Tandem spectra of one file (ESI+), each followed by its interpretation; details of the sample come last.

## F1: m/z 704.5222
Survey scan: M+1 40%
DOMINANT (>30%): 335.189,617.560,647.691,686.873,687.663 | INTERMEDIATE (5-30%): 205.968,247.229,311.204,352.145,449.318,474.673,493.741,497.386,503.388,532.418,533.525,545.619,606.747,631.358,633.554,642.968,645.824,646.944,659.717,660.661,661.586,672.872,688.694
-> Best ion formula, uncertain: C38H75NO8P+. Some main peaks are unassigned, so the spectrum may be mixed. Retention 104.8 min. Energy setting: 35.

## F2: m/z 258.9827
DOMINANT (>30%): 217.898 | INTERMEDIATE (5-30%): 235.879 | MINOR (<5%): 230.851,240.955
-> Best ion formula, uncertain: C7H8BrN4O2+. Some main peaks are unassigned, so the spectrum may be mixed. Retention 105.1 min. Energy setting: 35.

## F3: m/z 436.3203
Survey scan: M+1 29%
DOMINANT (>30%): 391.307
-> Best ion formula, uncertain: C29H42NO2+. Another ion of the same compound would help confirm this. Some main peaks are unassigned, so the spectrum may be mixed. Retention 100.9 min. Energy setting: 35.

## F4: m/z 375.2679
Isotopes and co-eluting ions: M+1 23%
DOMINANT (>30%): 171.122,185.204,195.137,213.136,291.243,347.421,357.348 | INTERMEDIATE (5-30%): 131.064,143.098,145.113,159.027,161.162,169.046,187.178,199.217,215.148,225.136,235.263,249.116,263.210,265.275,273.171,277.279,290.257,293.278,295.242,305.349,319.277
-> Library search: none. No formula scored well. Retention 104.0 min. Energy setting: 35.

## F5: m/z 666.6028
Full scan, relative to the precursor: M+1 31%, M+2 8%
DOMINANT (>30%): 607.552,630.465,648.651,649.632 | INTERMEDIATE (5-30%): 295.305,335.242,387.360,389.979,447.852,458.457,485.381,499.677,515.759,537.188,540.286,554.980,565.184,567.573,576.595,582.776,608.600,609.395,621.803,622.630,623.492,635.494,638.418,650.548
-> Best ion formula, uncertain: C41H80NO5+. Some main peaks are unassigned, so the spectrum may be mixed. Retention 103.8 min. Energy setting: 35.

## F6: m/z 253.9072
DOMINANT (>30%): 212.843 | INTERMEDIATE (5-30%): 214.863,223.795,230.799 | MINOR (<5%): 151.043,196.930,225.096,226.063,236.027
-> Reads as inorganic or metal-containing ion. Confidence 0.65. Retention 105.2 min. Energy setting: 35.

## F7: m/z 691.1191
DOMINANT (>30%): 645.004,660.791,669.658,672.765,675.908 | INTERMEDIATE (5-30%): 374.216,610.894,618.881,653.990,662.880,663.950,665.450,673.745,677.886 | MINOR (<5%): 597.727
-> Reads as inorganic or metal-containing ion. Confidence 0.65. Retention 105.7 min. Energy setting: 35.

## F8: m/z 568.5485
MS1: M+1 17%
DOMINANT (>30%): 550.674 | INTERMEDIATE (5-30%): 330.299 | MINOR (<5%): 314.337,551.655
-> Reads as inorganic or metal-containing ion. Confidence 0.65. Retention 104.5 min. Energy setting: 35.

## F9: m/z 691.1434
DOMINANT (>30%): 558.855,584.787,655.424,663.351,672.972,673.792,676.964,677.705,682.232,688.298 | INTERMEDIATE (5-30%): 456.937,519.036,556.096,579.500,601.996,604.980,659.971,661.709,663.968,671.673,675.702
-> Reads as inorganic or metal-containing ion. Confidence 0.65. The spectrum may be mixed. Retention 105.7 min. Energy setting: 35.

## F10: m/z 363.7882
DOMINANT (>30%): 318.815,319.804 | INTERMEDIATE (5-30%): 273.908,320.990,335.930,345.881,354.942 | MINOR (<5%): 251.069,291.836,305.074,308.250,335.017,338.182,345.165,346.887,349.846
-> Reads as inorganic or metal-containing ion. Confidence 0.65. Retention 106.0 min. Energy setting: 35.

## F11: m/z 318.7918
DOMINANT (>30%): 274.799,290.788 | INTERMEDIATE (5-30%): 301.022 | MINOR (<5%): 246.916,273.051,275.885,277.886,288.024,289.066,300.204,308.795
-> Reads as inorganic or metal-containing ion. Confidence 0.65. Retention 105.4 min. Energy setting: 35.

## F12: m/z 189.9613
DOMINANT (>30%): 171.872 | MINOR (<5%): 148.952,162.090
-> Reads as inorganic or metal-containing ion. Confidence 0.65. The spectrum may be mixed. Retention 105.3 min. Energy setting: 35.

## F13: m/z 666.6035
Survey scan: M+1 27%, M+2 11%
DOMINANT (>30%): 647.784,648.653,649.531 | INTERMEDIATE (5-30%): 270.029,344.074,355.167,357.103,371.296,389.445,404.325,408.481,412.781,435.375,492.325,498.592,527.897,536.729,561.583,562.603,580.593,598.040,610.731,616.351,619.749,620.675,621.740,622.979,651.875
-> Reads as inorganic or metal-containing ion. Confidence 0.65. Retention 101.4 min. Energy setting: 35.

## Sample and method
Listed for the study as a whole: Petroselinum crispum, blank sample
Acquired on: LTQ-FT (Thermo Fisher Scientific)
Sample metadata: organism: Petroselinum crispum; tissue: root; cultivar: Paramount; treatment: cultivation shelf grown, 34S labeled
Dataset: LC-MS analysis of parsley
